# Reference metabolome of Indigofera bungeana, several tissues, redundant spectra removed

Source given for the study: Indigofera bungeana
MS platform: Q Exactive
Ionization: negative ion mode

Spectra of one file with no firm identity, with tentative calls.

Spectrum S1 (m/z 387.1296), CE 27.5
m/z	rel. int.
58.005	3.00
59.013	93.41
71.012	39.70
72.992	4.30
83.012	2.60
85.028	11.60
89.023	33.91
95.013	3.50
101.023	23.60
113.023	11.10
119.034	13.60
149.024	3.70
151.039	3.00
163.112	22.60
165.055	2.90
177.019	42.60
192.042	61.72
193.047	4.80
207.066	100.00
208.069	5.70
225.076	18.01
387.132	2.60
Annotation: Precursor loses C6H10O5 to 225.076, C6H12O6 to 207.066.

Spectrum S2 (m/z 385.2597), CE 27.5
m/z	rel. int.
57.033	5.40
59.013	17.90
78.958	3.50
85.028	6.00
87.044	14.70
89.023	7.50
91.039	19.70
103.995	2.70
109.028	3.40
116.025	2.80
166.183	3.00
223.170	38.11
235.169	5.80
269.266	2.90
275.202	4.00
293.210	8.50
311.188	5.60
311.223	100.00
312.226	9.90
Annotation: Ranked ion formulas (unconfirmed): C21H37O6- (31% of fragment height).

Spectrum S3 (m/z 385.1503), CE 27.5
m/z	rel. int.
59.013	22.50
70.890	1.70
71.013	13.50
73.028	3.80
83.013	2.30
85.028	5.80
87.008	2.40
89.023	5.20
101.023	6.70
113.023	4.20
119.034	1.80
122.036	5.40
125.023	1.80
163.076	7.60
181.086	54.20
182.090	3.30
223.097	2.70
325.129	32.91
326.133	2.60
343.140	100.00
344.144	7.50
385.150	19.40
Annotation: Precursor loses C2H2O to 343.140, C2H4O2 to 325.129. Fragments with one fitting formula: 122.036 C5H4N3O-.

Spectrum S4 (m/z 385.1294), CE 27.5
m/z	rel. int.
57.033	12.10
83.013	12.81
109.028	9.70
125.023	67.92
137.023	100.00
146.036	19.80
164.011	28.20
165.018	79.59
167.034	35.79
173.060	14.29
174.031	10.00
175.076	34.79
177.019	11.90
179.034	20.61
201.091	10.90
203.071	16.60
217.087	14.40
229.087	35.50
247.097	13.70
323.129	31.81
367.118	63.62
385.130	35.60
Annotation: Precursor loses H2O to 367.118.

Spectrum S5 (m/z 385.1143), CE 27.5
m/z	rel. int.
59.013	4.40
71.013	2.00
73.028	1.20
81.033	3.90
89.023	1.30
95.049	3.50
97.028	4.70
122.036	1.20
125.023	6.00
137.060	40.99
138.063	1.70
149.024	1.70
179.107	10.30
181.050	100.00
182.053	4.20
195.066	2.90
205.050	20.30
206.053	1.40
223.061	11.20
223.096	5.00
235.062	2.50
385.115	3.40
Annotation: Precursor loses C6H10O5 to 223.061, C6H12O6 to 205.050.

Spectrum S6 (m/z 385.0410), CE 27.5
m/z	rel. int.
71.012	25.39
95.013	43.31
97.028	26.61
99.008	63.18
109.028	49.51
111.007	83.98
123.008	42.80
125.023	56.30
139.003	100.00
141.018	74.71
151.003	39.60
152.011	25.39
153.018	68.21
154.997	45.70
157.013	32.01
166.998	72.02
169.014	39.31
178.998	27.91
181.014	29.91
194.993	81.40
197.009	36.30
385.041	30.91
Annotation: Ranked ion formulas (unconfirmed): C10H18N4O6PS2- (100% of fragment height).

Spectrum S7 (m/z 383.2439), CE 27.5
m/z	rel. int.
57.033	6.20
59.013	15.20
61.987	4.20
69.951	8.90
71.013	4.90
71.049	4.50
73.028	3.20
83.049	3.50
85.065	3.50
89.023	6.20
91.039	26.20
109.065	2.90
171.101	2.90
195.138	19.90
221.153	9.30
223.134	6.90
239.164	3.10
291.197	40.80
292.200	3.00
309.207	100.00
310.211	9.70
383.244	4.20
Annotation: Ranked ion formulas (unconfirmed): C21H35O6- (30% of fragment height).

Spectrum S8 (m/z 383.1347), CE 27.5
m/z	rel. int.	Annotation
59.013	10.40
70.888	2.40
71.013	5.10
85.028	2.10
108.020	24.00
113.023	1.90
121.028	14.20
125.023	1.90
135.007	1.70
135.044	4.50	C8H7O2-
136.015	4.10
136.052	14.29	C8H8O2-•
149.023	8.30
163.039	19.40	C9H7O3-
164.047	79.00
165.050	4.90
168.042	2.70
179.071	100.00	C10H11O3-
179.106	10.80
180.074	6.30
323.151	10.30
341.159	9.10
Annotation: Ion formula probably C18H23O9-. This spectrum alone may not be enough to confirm it.

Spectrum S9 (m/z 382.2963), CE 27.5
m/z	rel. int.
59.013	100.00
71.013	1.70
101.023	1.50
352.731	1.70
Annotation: Ion formula probably C22H40NO4-.

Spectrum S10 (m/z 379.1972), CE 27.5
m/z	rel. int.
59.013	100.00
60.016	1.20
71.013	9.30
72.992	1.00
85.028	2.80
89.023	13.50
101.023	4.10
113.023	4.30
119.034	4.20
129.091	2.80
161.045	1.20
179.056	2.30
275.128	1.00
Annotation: Ion formula probably C17H31O9-. This spectrum alone may not be enough to confirm it.

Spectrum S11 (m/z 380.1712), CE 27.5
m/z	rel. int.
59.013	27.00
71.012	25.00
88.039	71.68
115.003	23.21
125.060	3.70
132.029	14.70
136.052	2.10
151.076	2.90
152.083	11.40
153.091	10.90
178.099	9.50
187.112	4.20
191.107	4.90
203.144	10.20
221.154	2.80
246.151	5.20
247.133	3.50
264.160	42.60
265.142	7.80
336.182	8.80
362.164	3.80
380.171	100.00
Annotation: Ion formula probably C19H26NO7-.

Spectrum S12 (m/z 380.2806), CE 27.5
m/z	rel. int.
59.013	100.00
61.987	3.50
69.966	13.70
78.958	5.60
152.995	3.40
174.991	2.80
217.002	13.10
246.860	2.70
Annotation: Ion formula probably C22H38NO4-.

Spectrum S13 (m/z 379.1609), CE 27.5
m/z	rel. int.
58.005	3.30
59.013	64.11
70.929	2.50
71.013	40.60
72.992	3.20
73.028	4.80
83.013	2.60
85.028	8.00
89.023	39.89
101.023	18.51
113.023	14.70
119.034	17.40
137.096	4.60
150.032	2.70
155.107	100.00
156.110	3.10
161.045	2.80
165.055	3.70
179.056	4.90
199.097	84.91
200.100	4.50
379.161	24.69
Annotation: Ion formula probably C16H27O10-. This spectrum alone may not be enough to confirm it.

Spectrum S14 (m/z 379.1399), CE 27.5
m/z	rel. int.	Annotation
59.013	58.98
71.013	9.90
85.028	5.80
109.028	5.70
122.036	5.70
123.044	5.60
125.023	16.50
135.044	13.40
137.023	10.70
159.044	8.00	C10H7O2-
161.023	5.70
161.060	6.20	C10H9O2-
162.032	9.00
163.039	26.81
163.076	22.71	C10H11O2-
175.039	6.40	C10H7O3-
176.047	11.00	C10H8O3-•
177.055	23.40	C10H9O3-
203.071	16.30	C12H11O3- loss of C7H12O5
204.079	36.11	C12H12O3-•
275.129	100.00	C16H19O4- loss of C3H4O4
276.132	7.60
Annotation: Likely formula C19H24O8 ([M-H]-, ion C19H23O8-).

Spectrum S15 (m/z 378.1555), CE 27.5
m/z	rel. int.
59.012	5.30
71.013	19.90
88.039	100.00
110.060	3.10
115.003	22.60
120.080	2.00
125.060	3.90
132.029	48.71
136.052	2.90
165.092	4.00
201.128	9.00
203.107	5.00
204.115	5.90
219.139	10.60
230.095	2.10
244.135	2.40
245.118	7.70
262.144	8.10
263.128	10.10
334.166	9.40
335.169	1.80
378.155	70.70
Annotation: Likely formula C19H25NO7 ([M-H]-, ion C19H24NO7-).

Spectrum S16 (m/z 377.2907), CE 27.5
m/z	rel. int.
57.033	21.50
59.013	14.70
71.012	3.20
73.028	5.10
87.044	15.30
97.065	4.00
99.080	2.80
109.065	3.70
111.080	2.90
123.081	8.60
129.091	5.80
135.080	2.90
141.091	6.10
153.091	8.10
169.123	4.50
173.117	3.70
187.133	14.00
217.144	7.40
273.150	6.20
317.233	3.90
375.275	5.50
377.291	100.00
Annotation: Ion formula probably C20H41O6-.

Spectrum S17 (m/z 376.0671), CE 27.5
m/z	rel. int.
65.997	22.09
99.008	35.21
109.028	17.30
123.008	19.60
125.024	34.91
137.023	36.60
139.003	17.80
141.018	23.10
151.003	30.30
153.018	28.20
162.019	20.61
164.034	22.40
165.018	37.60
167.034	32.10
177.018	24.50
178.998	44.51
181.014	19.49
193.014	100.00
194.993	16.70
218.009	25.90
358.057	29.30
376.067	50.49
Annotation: Precursor loses H2O to 358.057.

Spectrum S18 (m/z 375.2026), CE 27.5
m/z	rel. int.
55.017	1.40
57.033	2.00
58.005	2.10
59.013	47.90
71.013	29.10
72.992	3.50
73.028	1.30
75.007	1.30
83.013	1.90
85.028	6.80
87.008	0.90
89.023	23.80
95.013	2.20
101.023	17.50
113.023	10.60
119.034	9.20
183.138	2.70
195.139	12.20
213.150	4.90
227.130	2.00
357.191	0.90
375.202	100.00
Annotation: Precursor loses C6H10O5 to 213.150, C6H12O6 to 195.139.

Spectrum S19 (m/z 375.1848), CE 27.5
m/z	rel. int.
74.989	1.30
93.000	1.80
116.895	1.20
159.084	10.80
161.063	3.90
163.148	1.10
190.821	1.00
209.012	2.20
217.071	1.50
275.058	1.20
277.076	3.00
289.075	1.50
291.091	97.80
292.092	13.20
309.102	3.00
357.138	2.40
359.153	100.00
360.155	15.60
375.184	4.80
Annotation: Ranked ion formulas (unconfirmed): C18H31O6S- (53% of fragment height).

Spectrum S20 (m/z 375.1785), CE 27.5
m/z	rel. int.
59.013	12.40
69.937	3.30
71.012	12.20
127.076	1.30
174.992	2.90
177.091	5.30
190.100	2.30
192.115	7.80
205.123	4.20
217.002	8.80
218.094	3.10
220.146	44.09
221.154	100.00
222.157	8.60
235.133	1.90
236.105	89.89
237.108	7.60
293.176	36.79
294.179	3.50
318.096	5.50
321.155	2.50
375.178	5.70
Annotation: Unassigned.

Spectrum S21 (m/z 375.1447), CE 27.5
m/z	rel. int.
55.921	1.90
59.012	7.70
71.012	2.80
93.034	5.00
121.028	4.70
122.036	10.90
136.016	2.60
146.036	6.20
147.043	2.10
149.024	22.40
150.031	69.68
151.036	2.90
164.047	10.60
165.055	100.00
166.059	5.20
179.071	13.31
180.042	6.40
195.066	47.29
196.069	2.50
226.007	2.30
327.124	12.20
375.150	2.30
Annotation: Fragments with one fitting formula: 150.031 C6H4N3O2-, 122.036 C5H4N3O-.

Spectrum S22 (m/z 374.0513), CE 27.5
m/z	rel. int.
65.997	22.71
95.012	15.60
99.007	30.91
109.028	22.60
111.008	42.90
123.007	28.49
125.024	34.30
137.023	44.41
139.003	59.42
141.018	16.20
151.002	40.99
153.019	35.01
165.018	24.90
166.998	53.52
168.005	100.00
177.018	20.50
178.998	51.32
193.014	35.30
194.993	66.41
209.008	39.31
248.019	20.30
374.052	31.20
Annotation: Not annotated.
